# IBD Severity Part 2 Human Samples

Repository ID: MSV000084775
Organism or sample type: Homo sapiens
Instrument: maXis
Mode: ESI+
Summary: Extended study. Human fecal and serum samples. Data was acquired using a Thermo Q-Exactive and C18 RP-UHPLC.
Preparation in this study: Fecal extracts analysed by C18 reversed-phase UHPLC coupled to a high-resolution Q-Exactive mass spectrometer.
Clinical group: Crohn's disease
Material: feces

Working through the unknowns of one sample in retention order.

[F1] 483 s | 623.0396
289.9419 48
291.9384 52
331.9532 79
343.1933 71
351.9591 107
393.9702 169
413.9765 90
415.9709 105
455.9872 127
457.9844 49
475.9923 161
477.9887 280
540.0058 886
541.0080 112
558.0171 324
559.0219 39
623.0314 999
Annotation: Reads as inorganic or metal-containing ion. This scan alone may not settle the call.

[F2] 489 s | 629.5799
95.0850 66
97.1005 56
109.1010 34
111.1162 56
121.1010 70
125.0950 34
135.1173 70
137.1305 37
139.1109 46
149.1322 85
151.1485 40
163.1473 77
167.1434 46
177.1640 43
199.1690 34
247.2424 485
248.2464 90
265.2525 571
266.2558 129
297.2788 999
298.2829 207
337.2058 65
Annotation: Ion formula probably C38H77O6+. This scan alone may not settle the call.
Chance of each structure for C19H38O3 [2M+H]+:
  14% Methyl 12-hydroxyoctadecanoate, CCCCCCC(O)CCCCCCCCCCC(=O)OC
  10% methyl 11-hydroxyoctadecanoate, CCCCCCCC(O)CCCCCCCCCC(=O)OC
  9% methyl 10-hydroxyoctadecanoate, CCCCCCCCC(O)CCCCCCCCC(=O)OC
  4% methyl (9R)-9-hydroxyoctadecanoate, CCCCCCCCCC(O)CCCCCCCC(=O)OC
  3% methyl 14-hydroxyoctadecanoate, CCCCC(O)CCCCCCCCCCCCC(=O)OC
  60% not listed
Annotated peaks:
  m/z 95.0850 C7H11+
  m/z 97.1005 C7H13+
  m/z 111.1162 C8H15+
  m/z 121.1010 C9H13+
  m/z 135.1173 C10H15+
  m/z 139.1109 C9H15O+
  m/z 149.1322 C11H17+
  m/z 151.1485 C11H19+
  m/z 163.1473 C12H19+
  m/z 167.1434 C11H19O+
  m/z 177.1640 C13H21+
  m/z 247.2424 C18H31+
  m/z 265.2525 C18H33O+
  m/z 297.2788 C19H37O2+

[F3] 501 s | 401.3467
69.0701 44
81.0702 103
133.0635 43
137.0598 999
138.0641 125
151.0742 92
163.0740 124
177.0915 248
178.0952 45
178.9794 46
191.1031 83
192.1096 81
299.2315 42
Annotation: Ion formula C27H45O2+; adduct and structure open. Likely class: Prenol lipids. This scan alone may not settle the call.
Chance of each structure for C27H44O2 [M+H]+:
  28% CC(=CCCC1(C)CCc2cc(O)cc(C)c2O1)CCCC(C)CCCC(C)C
  72% not listed
Annotated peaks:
  m/z 69.0701 C5H9+
  m/z 81.0702 C6H9+
  m/z 133.0635 C9H9O+
  m/z 137.0598 C8H9O2+
  m/z 151.0742 C9H11O2+
  m/z 163.0740 C10H11O2+
  m/z 177.0915 C11H13O2+

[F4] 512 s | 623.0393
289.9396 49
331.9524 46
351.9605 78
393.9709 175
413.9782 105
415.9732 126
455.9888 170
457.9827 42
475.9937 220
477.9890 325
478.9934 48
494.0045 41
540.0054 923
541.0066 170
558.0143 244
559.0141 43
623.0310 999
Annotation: Reads as inorganic or metal-containing ion. This scan alone may not settle the call.

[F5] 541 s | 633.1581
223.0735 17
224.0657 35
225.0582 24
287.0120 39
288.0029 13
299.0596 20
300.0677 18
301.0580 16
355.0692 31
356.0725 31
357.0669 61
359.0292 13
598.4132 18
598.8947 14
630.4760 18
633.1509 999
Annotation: Reads as siloxane background ion. This scan alone may not settle the call.

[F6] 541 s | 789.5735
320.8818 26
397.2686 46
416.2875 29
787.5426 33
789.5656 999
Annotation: C48H78NaO7+; most likely C48H78O7 as [M+Na]+. No structure assigned. Likely class: Steroids and steroid derivatives. Another ion of the same compound would help confirm this.

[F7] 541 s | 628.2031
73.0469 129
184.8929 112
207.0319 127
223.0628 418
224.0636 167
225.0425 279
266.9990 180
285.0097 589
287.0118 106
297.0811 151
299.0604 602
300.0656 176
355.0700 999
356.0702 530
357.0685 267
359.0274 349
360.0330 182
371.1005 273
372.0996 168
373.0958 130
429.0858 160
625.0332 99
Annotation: Reads as siloxane background ion.

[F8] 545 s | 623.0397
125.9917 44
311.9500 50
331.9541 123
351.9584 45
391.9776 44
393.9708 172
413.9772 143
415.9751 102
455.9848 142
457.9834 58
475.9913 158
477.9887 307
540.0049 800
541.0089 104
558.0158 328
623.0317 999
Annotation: Reads as inorganic or metal-containing ion. This scan alone may not settle the call.

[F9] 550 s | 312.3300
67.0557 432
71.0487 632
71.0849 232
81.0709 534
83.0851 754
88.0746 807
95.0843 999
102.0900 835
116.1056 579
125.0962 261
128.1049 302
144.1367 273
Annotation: Ion formula probably C20H42NO+. This scan alone may not settle the call.
Chance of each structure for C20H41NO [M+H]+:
  15% Icosanamide, CCCCCCCCCCCCCCCCCCCC(N)=O
  3% amylamine-C15:0, CCCCCCCCCCCCCCC(=O)NCCCCC
  82% not listed
Annotated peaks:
  m/z 67.0557 C5H7+
  m/z 71.0487 C4H7O+
  m/z 71.0849 C5H11+
  m/z 81.0709 C6H9+
  m/z 83.0851 C6H11+
  m/z 88.0746 C4H10NO+
  m/z 95.0843 C7H11+
  m/z 102.0900 C5H12NO+
  m/z 116.1056 C6H14NO+
  m/z 125.0962 C8H13O+
  m/z 128.1049 C7H14NO+
  m/z 144.1367 C8H18NO+

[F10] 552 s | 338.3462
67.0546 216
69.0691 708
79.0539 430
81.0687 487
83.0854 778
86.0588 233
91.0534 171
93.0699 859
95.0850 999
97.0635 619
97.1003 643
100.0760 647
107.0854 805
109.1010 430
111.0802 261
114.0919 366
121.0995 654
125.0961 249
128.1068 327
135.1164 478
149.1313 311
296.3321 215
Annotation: C22H44NO+; most likely C22H43NO as [M+H]+. No structure assigned. This scan alone may not settle the call.
Annotated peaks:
  m/z 67.0546 C5H7+
  m/z 69.0691 C5H9+
  m/z 79.0539 C6H7+
  m/z 81.0687 C6H9+
  m/z 83.0854 C6H11+
  m/z 86.0588 C4H8NO+
  m/z 91.0534 C7H7+
  m/z 93.0699 C7H9+
  m/z 95.0850 C7H11+
  m/z 97.0635 C6H9O+
  m/z 97.1003 C7H13+
  m/z 100.0760 C5H10NO+
  m/z 107.0854 C8H11+
  m/z 109.1010 C8H13+
  m/z 111.0802 C7H11O+
  m/z 114.0919 C6H12NO+
  m/z 121.0995 C9H13+
  m/z 125.0961 C8H13O+
  m/z 128.1068 C7H14NO+
  m/z 135.1164 C10H15+
  m/z 149.1313 C11H17+
  m/z 296.3321 C20H42N+

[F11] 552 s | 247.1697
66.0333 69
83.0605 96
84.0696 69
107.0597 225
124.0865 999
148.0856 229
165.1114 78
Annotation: Ion formula probably C12H19N6+.
Annotated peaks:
  m/z 66.0333 C4H4N+
  m/z 83.0605 C4H7N2+
  m/z 107.0597 C6H7N2+
  m/z 124.0865 C6H10N3+
  m/z 148.0856 C8H10N3+
  m/z 165.1114 C8H13N4+

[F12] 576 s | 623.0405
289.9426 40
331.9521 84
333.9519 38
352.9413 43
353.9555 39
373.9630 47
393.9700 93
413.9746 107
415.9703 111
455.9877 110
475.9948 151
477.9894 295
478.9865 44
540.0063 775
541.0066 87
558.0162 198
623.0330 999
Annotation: Reads as inorganic or metal-containing ion. This scan alone may not settle the call.

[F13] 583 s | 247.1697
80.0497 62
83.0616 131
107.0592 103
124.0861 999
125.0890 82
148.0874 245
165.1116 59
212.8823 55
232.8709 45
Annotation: Ion formula probably C12H19N6+.
Annotated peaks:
  m/z 80.0497 C5H6N+
  m/z 83.0616 C4H7N2+
  m/z 107.0592 C6H7N2+
  m/z 124.0861 C6H10N3+
  m/z 148.0874 C8H10N3+
  m/z 165.1116 C8H13N4+

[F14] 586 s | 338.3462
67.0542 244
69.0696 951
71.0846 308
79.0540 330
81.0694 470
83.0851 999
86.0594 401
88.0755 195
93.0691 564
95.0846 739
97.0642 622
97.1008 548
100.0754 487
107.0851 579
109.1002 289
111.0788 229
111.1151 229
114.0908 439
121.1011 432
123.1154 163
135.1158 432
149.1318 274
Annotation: C22H44NO+; most likely C22H43NO as [M+H]+. No structure assigned. This scan alone may not settle the call.
Annotated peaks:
  m/z 67.0542 C5H7+
  m/z 69.0696 C5H9+
  m/z 71.0846 C5H11+
  m/z 79.0540 C6H7+
  m/z 81.0694 C6H9+
  m/z 83.0851 C6H11+
  m/z 86.0594 C4H8NO+
  m/z 88.0755 C4H10NO+
  m/z 93.0691 C7H9+
  m/z 95.0846 C7H11+
  m/z 97.0642 C6H9O+
  m/z 97.1008 C7H13+
  m/z 100.0754 C5H10NO+
  m/z 107.0851 C8H11+
  m/z 109.1002 C8H13+
  m/z 111.0788 C7H11O+
  m/z 111.1151 C8H15+
  m/z 114.0908 C6H12NO+
  m/z 121.1011 C9H13+
  m/z 123.1154 C9H15+
  m/z 135.1158 C10H15+
  m/z 149.1318 C11H17+

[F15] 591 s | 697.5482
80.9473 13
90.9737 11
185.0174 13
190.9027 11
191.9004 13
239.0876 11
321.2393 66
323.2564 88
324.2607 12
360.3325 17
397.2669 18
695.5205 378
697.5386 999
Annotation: Ion formula probably C42H74NaO6+. Another ion of the same compound would help confirm this.

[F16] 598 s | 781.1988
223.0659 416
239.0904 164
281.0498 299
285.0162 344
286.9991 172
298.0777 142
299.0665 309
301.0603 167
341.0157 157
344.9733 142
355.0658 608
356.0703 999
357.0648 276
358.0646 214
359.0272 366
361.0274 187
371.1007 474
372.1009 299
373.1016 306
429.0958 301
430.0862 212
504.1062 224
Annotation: Reads as siloxane background ion. This scan alone may not settle the call.

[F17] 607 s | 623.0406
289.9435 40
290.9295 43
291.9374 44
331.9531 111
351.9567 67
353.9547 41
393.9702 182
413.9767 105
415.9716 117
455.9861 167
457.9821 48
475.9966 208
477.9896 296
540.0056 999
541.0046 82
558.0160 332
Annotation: Reads as inorganic or metal-containing ion. This scan alone may not settle the call.

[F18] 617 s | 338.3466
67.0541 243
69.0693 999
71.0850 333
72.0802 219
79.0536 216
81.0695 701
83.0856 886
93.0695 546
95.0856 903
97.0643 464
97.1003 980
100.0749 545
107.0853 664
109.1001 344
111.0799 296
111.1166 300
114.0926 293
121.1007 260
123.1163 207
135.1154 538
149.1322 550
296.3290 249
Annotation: Tentatively the lipid FA 22:1 amide (C22H43NO, [M+H]+). This scan alone may not settle the call.
Annotated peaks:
  m/z 67.0541 C5H7+
  m/z 69.0693 C5H9+
  m/z 71.0850 C5H11+
  m/z 72.0802 C4H10N+
  m/z 79.0536 C6H7+
  m/z 81.0695 C6H9+
  m/z 83.0856 C6H11+
  m/z 93.0695 C7H9+
  m/z 95.0856 C7H11+
  m/z 97.0643 C6H9O+
  m/z 97.1003 C7H13+
  m/z 100.0749 C5H10NO+
  m/z 107.0853 C8H11+
  m/z 109.1001 C8H13+
  m/z 111.0799 C7H11O+
  m/z 111.1166 C8H15+
  m/z 114.0926 C6H12NO+
  m/z 121.1007 C9H13+
  m/z 123.1163 C9H15+
  m/z 135.1154 C10H15+
  m/z 149.1322 C11H17+
  m/z 296.3290 C20H42N+

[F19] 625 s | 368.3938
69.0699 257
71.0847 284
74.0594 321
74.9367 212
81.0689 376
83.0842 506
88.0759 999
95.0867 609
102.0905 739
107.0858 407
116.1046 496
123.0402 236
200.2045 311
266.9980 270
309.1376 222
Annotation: Ion formula probably C24H50NO+. This scan alone may not settle the call.
Chance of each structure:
  13% 4-icosylmorpholine, CCCCCCCCCCCCCCCCCCCCN1CCOCC1 as [M+H]+
  12% cethexonium, CCCCCCCCCCCCCCCC[N+](C)(C)C1CCCCC1O as [M]+
  4% N-docosylacetamide, CCCCCCCCCCCCCCCCCCCCCCNC(C)=O as [M+H]+
  71% not listed
Annotated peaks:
  m/z 69.0699 C5H9+
  m/z 71.0847 C5H11+
  m/z 74.0594 C3H8NO+
  m/z 81.0689 C6H9+
  m/z 83.0842 C6H11+
  m/z 88.0759 C4H10NO+
  m/z 95.0867 C7H11+
  m/z 102.0905 C5H12NO+
  m/z 107.0858 C8H11+
  m/z 116.1046 C6H14NO+

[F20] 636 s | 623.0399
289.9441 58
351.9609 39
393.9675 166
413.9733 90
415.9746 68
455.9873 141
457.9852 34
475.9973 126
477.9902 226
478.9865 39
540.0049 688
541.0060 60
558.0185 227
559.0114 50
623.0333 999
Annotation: Reads as inorganic or metal-containing ion. This scan alone may not settle the call.

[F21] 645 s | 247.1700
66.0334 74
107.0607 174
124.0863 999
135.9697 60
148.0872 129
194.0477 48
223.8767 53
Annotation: Ion formula probably C12H19N6+.
Annotated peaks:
  m/z 66.0334 C4H4N+
  m/z 107.0607 C6H7N2+
  m/z 124.0863 C6H10N3+
  m/z 148.0872 C8H10N3+

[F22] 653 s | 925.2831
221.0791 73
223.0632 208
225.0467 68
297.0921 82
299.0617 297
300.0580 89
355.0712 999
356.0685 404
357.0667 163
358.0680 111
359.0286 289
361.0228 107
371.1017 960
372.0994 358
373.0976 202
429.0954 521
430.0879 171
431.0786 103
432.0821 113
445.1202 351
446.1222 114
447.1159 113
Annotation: Reads as siloxane background ion.
